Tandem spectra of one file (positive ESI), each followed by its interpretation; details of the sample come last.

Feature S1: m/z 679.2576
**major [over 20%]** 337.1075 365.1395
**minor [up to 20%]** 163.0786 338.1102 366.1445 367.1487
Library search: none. Formula candidates: C33H43O15+ (95% of fragment height). Eluted at 118 s.

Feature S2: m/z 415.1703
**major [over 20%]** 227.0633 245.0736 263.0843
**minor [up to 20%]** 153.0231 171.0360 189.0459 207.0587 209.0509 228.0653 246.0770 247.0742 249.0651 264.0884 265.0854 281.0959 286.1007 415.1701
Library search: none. Formula candidates: C22H27N2O4S+ (100% of fragment height). Eluted at 213 s.

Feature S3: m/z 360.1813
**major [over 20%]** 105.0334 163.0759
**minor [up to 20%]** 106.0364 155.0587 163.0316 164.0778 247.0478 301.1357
Tentatively Di(propylene glycol) dibenzoate, CC(COCC(C)OC(=O)c1ccccc1)OC(=O)c1ccccc1 (C20H22O5, [M+NH4]+). Likely class: Benzene and substituted derivatives. Confidence 0.62. Eluted at 41 s.
Chance of each structure for C20H22O5 [M+NH4]+: Di(propylene glycol) dibenzoate, CC(COCC(C)OC(=O)c1ccccc1)OC(=O)c1ccccc1 0.62 | 2-(2-benzoyloxypropoxy)propyl benzoate, CC(COC(=O)c1ccccc1)OCC(C)OC(=O)c1ccccc1 0.14 | 2-(1-benzoyloxypropan-2-yloxy)propyl benzoate, CC(COC(=O)c1ccccc1)OC(C)COC(=O)c1ccccc1 0.06 | 3-(3-benzoyloxypropoxy)propyl benzoate, O=C(OCCCOCCCOC(=O)c1ccccc1)c1ccccc1 0.04 | none of these 0.14
Annotated peaks: 163.0759 C10H11O2+ | 105.0334 C7H5O+

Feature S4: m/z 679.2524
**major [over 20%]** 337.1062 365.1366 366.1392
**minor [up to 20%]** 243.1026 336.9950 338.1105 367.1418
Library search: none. Formula candidates: C40H39O10+ (100% of fragment height). Eluted at 5 s.

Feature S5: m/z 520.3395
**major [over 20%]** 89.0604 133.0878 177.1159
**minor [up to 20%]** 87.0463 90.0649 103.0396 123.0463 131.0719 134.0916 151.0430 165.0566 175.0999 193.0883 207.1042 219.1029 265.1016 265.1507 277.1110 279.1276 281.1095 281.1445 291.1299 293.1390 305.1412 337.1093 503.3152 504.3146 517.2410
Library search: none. Formula candidates: C28H46N3O6+ (84% of fragment height). Neutral losses: NH3 to 503.3152. Low-mass fragments fit 89.0604 C4H9O2+. Often a marker: 89.0604 (polyethylene glycol unit); isomers are possible. Eluted at 194 s.

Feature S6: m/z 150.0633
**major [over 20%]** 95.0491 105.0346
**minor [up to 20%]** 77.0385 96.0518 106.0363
Ion formula C9H9O2+; adduct and structure open. The selected precursor is its M+1 isotope peak. Confidence 0.97. Eluted at 39 s.

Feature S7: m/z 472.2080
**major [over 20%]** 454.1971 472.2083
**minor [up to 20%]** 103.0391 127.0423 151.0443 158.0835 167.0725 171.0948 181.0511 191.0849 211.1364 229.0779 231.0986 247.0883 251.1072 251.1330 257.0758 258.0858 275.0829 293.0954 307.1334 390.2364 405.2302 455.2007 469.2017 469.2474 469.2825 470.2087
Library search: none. Formula: undetermined. Neutral losses: H2O to 454.1971. Low-mass fragments fit 103.0391 C4H7O3+. Eluted at 195 s.

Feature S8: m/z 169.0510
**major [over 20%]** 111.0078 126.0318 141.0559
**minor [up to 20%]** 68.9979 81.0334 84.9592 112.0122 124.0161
Tentatively 2,6-Dimethoxyquinone, COC1=CC(=O)C=C(OC)C1=O (C8H8O4, [M+H]+). Likely class: Organooxygen compounds. Confidence 0.60. Eluted at 114 s.
Chance of each structure for C8H8O4 [M+H]+: 2,6-Dimethoxyquinone, COC1=CC(=O)C=C(OC)C1=O 0.60 | 2,5-Dimethoxy-1,4-benzoquinone, COC1=CC(=O)C(OC)=CC1=O 0.14 | 4,5-dimethoxycyclohexa-3,5-diene-1,2-dione, COC1=CC(=O)C(=O)C=C1OC 0.05 | 3,5-dimethoxycyclohexa-3,5-diene-1,2-dione, COC1=CC(=O)C(=O)C(OC)=C1 0.04 | none of these 0.17
Annotated peaks: 141.0559 C7H9O3+ (loss of CO) | 111.0078 C5H3O3+ (loss of C3H6O) | 81.0334 C5H5O+ (loss of C3H4O3) | 68.9979 C3HO2+

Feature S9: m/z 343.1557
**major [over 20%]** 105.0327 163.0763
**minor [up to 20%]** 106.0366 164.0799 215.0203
Tentatively Di(propylene glycol) dibenzoate, CC(COCC(C)OC(=O)c1ccccc1)OC(=O)c1ccccc1 (C20H22O5, [M+H]+). Likely class: Benzene and substituted derivatives. Confidence 0.61. Eluted at 5 s.
Chance of each structure for C20H22O5 [M+H]+: Di(propylene glycol) dibenzoate, CC(COCC(C)OC(=O)c1ccccc1)OC(=O)c1ccccc1 0.61 | 2-(2-benzoyloxypropoxy)propyl benzoate, CC(COC(=O)c1ccccc1)OCC(C)OC(=O)c1ccccc1 0.11 | 3-(3-benzoyloxypropoxy)propyl benzoate, O=C(OCCCOCCCOC(=O)c1ccccc1)c1ccccc1 0.10 | 2-(1-benzoyloxypropan-2-yloxy)propyl benzoate, CC(COC(=O)c1ccccc1)OC(C)COC(=O)c1ccccc1 0.09 | none of these 0.09
Annotated peaks: 163.0763 C10H11O2+ | 105.0327 C7H5O+

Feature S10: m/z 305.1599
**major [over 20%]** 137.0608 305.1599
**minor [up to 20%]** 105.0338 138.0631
[M+Na]+ of C12H26O7, probably Hexaethylene glycol, OCCOCCOCCOCCOCCOCCO. This ion alone may not settle the call. Confidence 0.76. Eluted at 125 s.
Annotated peaks: 305.1599 precursor | 137.0608 C8H9O2+ | 105.0338 C7H5O+

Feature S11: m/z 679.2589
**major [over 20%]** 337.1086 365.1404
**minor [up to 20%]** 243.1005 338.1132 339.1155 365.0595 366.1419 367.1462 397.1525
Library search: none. Formula candidates: C33H43O15+ (100% of fragment height); C31H44NaO15+ (100% of fragment height). Eluted at 149 s.

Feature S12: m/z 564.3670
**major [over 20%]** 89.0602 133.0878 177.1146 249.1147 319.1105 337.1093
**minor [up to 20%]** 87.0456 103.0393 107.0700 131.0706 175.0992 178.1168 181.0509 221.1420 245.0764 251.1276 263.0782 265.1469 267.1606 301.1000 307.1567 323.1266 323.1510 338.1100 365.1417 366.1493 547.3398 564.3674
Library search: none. Formula: undetermined. Neutral losses: NH3 to 547.3398. Low-mass fragments fit 103.0393 C4H7O3+, 89.0602 C4H9O2+, 87.0456 C4H7O2+. Often a marker: 89.0602 (polyethylene glycol unit); isomers are possible. Eluted at 200 s.

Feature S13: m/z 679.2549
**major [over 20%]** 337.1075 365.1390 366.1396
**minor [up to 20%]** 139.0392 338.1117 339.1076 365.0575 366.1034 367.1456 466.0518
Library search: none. Formula candidates: C40H39O10+ (97% of fragment height). Eluted at 85 s.

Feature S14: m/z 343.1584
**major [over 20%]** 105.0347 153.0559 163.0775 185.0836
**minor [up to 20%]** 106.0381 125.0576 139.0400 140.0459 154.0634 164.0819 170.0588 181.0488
Ion formula C20H23O5+; adduct and structure open. Much of the strong signal is not assigned to this ion. Eluted at 140 s.

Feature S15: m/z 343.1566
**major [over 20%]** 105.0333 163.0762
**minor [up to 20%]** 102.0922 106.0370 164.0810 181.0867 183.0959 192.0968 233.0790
Tentatively Di(propylene glycol) dibenzoate, CC(COCC(C)OC(=O)c1ccccc1)OC(=O)c1ccccc1 (C20H22O5, [M+H]+). Likely class: Benzene and substituted derivatives. Confidence 0.61. Eluted at 72 s.
Chance of each structure for C20H22O5 [M+H]+: Di(propylene glycol) dibenzoate, CC(COCC(C)OC(=O)c1ccccc1)OC(=O)c1ccccc1 0.61 | 2-(2-benzoyloxypropoxy)propyl benzoate, CC(COC(=O)c1ccccc1)OCC(C)OC(=O)c1ccccc1 0.11 | 3-(3-benzoyloxypropoxy)propyl benzoate, O=C(OCCCOCCCOC(=O)c1ccccc1)c1ccccc1 0.10 | 2-(1-benzoyloxypropan-2-yloxy)propyl benzoate, CC(COC(=O)c1ccccc1)OC(C)COC(=O)c1ccccc1 0.09 | none of these 0.09
Annotated peaks: 163.0762 C10H11O2+ | 105.0333 C7H5O+

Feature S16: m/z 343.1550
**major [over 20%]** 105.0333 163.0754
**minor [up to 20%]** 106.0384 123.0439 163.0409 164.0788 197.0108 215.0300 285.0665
Tentatively Di(propylene glycol) dibenzoate, CC(COCC(C)OC(=O)c1ccccc1)OC(=O)c1ccccc1 (C20H22O5, [M+H]+). Likely class: Benzene and substituted derivatives. Confidence 0.61. Eluted at 41 s.
Chance of each structure for C20H22O5 [M+H]+: Di(propylene glycol) dibenzoate, CC(COCC(C)OC(=O)c1ccccc1)OC(=O)c1ccccc1 0.61 | 2-(2-benzoyloxypropoxy)propyl benzoate, CC(COC(=O)c1ccccc1)OCC(C)OC(=O)c1ccccc1 0.11 | 3-(3-benzoyloxypropoxy)propyl benzoate, O=C(OCCCOCCCOC(=O)c1ccccc1)c1ccccc1 0.10 | 2-(1-benzoyloxypropan-2-yloxy)propyl benzoate, CC(COC(=O)c1ccccc1)OC(C)COC(=O)c1ccccc1 0.09 | none of these 0.09
Annotated peaks: 163.0754 C10H11O2+ | 105.0333 C7H5O+

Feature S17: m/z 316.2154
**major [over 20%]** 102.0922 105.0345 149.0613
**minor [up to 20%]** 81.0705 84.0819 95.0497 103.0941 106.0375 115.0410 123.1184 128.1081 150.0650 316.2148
Ion C16H30NO5+, likely [M+H]+ of C16H29NO5; structure open. A better scan would help confirm this. Confidence 0.72. Eluted at 140 s.
Annotated peaks: 316.2148 precursor | 149.0613 C9H9O2+ | 123.1184 C9H15+ | 105.0345 C7H5O+ | 102.0922 C5H12NO+

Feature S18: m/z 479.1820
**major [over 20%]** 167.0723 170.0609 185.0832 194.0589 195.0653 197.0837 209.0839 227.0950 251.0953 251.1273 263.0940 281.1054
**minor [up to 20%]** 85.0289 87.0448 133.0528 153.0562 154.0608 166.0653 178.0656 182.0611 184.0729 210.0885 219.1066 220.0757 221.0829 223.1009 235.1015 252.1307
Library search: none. Formula: undetermined. Low-mass fragments fit 87.0448 C4H7O2+, 85.0289 C4H5O2+. Eluted at 151 s.

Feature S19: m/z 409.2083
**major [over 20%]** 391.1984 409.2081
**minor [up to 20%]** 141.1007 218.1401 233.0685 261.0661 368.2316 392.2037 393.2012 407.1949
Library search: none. Formula candidates: C22H30N2NaO4+ (77% of fragment height). Neutral losses: H2O to 391.1984. Eluted at 162 s.

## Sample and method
Species: Homo sapiens
Instrument: maXis
Preparation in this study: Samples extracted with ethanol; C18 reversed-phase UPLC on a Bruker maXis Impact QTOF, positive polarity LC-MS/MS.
Sample metadata: method: C18 RP-UPLC maXis Impact positive mode; material: oral cavity swab; clinical group: healthy late preterm infant
